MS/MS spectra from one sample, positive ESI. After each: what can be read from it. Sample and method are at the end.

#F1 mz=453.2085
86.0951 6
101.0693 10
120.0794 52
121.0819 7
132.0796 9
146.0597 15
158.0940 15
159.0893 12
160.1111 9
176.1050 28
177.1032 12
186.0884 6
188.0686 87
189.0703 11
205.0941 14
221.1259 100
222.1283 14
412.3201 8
Likely CC(O)C(N)C(=O)NC(Cc1ccccc1)C(=O)NC(Cc1c[nH]c2ccccc12)C(=O)O or a close isomer (C24H28N4O5, [M+H]+). RT 5.3 min.
Structure candidates for C24H28N4O5 [M+H]+, most likely first: 0.72 CC(O)C(N)C(=O)NC(Cc1ccccc1)C(=O)NC(Cc1c[nH]c2ccccc12)C(=O)O; 0.28 something else
Peak assignments: 132.0796 C9H10N+; 146.0597 C9H8NO+; 160.1111 C11H14N+; 177.1032 C10H13N2O+; 186.0884 C7H12N3O3+; 205.0941 C6H13N4O4+

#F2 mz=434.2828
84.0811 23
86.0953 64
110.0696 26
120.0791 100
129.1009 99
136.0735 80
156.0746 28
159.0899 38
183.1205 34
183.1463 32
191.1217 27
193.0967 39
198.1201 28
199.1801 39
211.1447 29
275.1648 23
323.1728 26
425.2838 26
Low-mass fragments fit 86.0953 C5H12N+, 84.0811 C5H10N+. Often a marker: 86.0953 (leucine or isoleucine immonium), 84.0811 (lysine or pipecolate immonium); isomers are possible. RT 5.1 min.

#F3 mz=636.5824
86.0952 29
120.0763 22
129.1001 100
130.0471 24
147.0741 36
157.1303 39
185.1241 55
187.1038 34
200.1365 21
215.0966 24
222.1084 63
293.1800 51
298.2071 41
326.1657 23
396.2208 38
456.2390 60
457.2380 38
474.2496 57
Low-mass fragments fit 86.0952 C5H12N+. Often a marker: 86.0952 (leucine or isoleucine immonium); isomers are possible. RT 5.4 min.

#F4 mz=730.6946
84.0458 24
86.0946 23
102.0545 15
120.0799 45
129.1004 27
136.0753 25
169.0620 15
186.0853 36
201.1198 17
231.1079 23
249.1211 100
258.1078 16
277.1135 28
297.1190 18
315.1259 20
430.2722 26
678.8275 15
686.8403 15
Low-mass fragments fit 102.0545 C4H8NO2+. RT 5.1 min.

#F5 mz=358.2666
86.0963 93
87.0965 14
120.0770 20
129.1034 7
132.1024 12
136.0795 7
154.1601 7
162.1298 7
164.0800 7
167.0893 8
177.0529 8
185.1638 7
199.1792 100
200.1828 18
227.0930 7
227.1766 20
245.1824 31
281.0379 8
Low-mass fragments fit 154.1601 C10H20N+, 86.0963 C5H12N+. Often a marker: 86.0963 (leucine or isoleucine immonium); isomers are possible. RT 5.3 min.

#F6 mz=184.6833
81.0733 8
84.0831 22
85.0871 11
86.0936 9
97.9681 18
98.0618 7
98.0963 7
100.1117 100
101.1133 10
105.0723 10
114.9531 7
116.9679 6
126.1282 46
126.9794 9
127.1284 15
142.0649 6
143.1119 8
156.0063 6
Unknown. RT 5.4 min.

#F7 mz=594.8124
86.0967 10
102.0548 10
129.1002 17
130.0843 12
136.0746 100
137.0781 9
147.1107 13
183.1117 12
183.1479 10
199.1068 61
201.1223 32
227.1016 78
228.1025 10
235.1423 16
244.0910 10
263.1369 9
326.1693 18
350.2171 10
Low-mass fragments fit 102.0548 C4H8NO2+, 86.0967 C5H12N+. RT 5.3 min.

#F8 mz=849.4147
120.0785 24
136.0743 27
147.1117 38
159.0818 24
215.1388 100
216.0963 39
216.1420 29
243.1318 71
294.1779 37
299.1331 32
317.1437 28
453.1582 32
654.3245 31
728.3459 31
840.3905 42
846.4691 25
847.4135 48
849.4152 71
Low-mass fragments fit 147.1117 C6H15N2O2+. RT 5.3 min.

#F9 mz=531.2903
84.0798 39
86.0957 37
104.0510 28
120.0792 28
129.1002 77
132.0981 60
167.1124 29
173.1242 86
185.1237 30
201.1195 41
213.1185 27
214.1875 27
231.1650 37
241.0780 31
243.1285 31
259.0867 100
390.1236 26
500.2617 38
Low-mass fragments fit 86.0957 C5H12N+, 84.0798 C5H10N+. Often a marker: 86.0957 (leucine or isoleucine immonium), 84.0798 (lysine or pipecolate immonium); isomers are possible. RT 5.3 min.

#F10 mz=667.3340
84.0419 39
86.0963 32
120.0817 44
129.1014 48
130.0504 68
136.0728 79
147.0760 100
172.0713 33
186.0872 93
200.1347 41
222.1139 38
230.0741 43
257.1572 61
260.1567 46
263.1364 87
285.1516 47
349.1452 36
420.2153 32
Low-mass fragments fit 147.0760 C5H11N2O3+, 130.0504 C5H8NO3+, 86.0963 C5H12N+. Often a marker: 86.0963 (leucine or isoleucine immonium); isomers are possible. RT 5.4 min.

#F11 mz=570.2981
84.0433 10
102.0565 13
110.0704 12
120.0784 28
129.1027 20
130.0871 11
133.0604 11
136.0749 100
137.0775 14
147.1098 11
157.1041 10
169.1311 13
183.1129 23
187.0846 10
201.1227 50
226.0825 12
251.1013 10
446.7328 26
Low-mass fragments fit 130.0871 C6H12NO2+. RT 5.3 min.

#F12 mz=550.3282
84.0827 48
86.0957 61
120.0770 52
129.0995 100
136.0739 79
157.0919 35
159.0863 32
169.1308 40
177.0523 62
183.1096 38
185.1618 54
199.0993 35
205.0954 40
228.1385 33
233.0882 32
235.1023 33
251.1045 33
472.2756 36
Low-mass fragments fit 86.0957 C5H12N+. Often a marker: 86.0957 (leucine or isoleucine immonium); isomers are possible. RT 5.1 min.

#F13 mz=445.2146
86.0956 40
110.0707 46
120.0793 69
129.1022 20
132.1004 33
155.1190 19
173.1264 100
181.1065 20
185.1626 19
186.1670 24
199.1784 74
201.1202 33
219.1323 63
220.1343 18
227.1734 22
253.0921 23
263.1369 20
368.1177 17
Candidate ion formulas, none certain: C19H30N6NaO5+ 0.22. Low-mass fragments fit 155.1190 C8H15N2O+, 86.0956 C5H12N+. Often a marker: 86.0956 (leucine or isoleucine immonium); isomers are possible. RT 5.3 min.

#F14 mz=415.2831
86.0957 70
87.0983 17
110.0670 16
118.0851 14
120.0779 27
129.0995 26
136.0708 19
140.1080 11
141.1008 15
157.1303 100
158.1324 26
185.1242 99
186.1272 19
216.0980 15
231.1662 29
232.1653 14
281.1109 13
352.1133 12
Low-mass fragments fit 140.1080 C8H14NO+, 118.0851 C5H12NO2+, 86.0957 C5H12N+. Often a marker: 86.0957 (leucine or isoleucine immonium); isomers are possible. RT 5.1 min.

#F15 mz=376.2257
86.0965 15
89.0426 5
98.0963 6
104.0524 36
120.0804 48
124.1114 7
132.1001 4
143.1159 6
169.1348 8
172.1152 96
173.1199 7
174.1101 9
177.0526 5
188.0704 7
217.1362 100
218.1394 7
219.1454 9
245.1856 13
Best ion formula, uncertain: C17H34N3O4S+. RT 5.2 min.
Structure candidates for C17H33N3O4S [M+H]+, most likely first: 0.08 Met-Leu-Leu, CSCCC(N)C(=O)NC(CC(C)C)C(=O)NC(CC(C)C)C(=O)O; 0.06 Met-Ile-Leu, CCC(C)C(NC(=O)C(N)CCSC)C(=O)NC(CC(C)C)C(=O)O; 0.86 something else
Peak assignments: 86.0965 C5H12N+; 89.0426 C4H9S+; 98.0963 C6H12N+; 104.0524 C4H10NS+; 124.1114 C8H14N+; 169.1348 C9H17N2O+; 172.1152 C9H18NS+; 188.0704 C11H10NO2+; 217.1362 C10H21N2OS+; 245.1856 C12H25N2O3+

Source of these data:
Organism: Solanum tuberosum
Mass spectrometer: maXis Impact
Treatment: Baked
Strain: Russet Burbank
Method: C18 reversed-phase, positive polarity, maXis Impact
Flesh color: White
Material: potato tuber
Study: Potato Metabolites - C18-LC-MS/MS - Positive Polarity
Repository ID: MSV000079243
